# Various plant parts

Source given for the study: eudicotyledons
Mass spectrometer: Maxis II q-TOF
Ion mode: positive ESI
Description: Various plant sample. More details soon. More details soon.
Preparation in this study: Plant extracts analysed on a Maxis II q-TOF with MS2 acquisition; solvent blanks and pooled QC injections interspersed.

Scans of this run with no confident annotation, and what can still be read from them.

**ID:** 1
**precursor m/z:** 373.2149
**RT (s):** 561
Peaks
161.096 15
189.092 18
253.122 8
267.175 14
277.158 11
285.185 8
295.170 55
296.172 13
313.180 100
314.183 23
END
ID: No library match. Ranked ion formulas (unconfirmed): C18H33N2O4S+ (score 0.18, explains 90%). Neutral losses: C6H6 to 295.170.

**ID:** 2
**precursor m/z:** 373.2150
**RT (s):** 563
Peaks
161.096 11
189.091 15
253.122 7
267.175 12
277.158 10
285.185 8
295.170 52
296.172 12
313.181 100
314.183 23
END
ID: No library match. Ranked ion formulas (unconfirmed): C18H33N2O4S+ (score 0.15, explains 86%). Neutral losses: C6H6 to 295.170.

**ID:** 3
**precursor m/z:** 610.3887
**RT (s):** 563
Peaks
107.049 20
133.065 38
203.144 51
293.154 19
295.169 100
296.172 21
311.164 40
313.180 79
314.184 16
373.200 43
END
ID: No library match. Ranked ion formulas (unconfirmed): C33H57NO7P+ (score 0.19, explains 97%).

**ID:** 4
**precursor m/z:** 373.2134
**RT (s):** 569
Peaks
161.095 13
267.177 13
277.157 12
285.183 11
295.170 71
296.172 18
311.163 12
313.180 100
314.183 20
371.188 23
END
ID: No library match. Ranked ion formulas (unconfirmed): C21H29N2O4+ (score 0.10, explains 80%).

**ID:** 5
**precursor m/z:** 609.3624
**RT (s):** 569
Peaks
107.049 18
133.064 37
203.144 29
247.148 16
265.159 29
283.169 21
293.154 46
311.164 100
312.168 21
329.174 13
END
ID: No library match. Ranked ion formulas (unconfirmed): C33H53O10+ (score 0.26, explains 96%).

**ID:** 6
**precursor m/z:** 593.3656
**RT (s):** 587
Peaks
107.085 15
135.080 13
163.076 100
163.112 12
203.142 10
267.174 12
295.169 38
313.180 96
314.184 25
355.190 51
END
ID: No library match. Ranked ion formulas (unconfirmed): C40H49O4+ (score 0.09, explains 93%).

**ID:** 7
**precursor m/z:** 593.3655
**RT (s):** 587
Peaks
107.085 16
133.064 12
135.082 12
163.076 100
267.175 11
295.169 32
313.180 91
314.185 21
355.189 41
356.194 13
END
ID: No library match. Ranked ion formulas (unconfirmed): C40H49O4+ (score 0.17, explains 92%).

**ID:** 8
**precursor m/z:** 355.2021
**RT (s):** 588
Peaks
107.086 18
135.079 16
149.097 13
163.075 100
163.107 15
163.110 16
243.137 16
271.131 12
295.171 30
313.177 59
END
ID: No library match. Ranked ion formulas (unconfirmed): C21H27N2O3+ (score 0.46, explains 89%). Small ions: 107.086 C8H11+.

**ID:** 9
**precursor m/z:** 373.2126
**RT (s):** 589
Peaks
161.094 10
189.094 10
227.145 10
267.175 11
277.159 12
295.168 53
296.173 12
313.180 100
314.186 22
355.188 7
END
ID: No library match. Ranked ion formulas (unconfirmed): C21H29N2O4+ (score 0.34, explains 85%). Neutral losses: C6H6 to 295.168.

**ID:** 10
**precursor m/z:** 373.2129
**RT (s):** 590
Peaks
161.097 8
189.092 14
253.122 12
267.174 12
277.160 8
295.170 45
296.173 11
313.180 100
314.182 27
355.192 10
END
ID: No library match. Ranked ion formulas (unconfirmed): C21H29N2O4+ (score 0.31, explains 81%).

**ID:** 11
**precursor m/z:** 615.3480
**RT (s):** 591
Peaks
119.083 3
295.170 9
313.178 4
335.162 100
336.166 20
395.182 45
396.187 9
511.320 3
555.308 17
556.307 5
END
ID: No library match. Ranked ion formulas (unconfirmed): C30H51N2O11+ (score 0.09, explains 92%).

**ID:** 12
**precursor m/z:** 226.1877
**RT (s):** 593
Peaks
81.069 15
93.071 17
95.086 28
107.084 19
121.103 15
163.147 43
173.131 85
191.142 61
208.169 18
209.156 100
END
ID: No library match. Formula: undetermined.

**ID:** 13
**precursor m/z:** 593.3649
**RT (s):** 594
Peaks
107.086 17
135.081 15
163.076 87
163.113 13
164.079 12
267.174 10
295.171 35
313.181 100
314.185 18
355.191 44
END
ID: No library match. Ranked ion formulas (unconfirmed): C40H49O4+ (score 0.21, explains 93%).

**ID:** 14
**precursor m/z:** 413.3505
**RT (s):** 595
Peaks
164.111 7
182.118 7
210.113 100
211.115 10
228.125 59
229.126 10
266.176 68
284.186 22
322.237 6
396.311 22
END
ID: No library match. Ranked ion formulas (unconfirmed): C27H45N2O+ (score 0.14, explains 47%).

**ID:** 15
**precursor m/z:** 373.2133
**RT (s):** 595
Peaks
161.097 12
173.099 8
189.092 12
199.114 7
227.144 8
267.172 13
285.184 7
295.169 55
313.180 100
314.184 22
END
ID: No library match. Ranked ion formulas (unconfirmed): C21H29N2O4+ (score 0.22, explains 85%).
